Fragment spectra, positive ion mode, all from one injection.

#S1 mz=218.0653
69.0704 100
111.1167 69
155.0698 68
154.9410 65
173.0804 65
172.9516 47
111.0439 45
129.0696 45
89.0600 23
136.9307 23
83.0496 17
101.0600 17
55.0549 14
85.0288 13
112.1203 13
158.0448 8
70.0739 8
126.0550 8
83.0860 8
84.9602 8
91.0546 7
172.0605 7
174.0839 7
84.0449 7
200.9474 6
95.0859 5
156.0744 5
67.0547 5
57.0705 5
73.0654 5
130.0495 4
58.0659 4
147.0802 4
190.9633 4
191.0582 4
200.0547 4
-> Best ion formula, uncertain: C8H12NO6+. Retention 2.1 min.

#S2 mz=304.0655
111.1168 100
69.0704 96 C5H9+
212.0552 18 C9H10NO5+
194.0453 13 C9H8NO4+
258.1337 9
84.0449 9 C4H6NO+
98.0605 8 C5H8NO+
116.0708 5 C5H10NO2+
71.0497 4
83.0859 4
55.0549 3
112.1207 3
113.0602 3
199.1698 3
116.0345 3
99.0446 2
200.9742 2
166.0486 2
86.0969 2
206.0456 2
235.1066 2
166.9830 2
183.9668 2
-> Best ion formula, uncertain: C11H14NO9+. (p = 0.68). Retention 2.2 min.

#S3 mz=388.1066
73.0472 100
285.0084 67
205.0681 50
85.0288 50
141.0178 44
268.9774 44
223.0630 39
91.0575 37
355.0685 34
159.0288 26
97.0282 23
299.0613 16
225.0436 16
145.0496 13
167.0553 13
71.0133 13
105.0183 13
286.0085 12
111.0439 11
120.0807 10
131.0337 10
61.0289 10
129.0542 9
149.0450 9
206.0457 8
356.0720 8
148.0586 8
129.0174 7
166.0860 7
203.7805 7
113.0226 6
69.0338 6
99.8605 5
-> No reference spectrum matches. No formula scored well. Low-mass fragments fit 159.0288 C6H7O5+, 145.0496 C6H9O4+, 120.0807 C8H10N+, 113.0226 C5H5O3+, 111.0439 C6H7O2+, 105.0183 C3H5O4+, 97.0282 C5H5O2+, 85.0288 C4H5O2+, 71.0133 C3H3O2+, 69.0338 C4H5O+, 61.0289 C2H5O2+. Retention 2.1 min.

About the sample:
Listed for the study as a whole: Bacteria, Fungi
Instrument: Q Exactive Plus
Setting: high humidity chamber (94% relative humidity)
Material: building material coupon swab
Study: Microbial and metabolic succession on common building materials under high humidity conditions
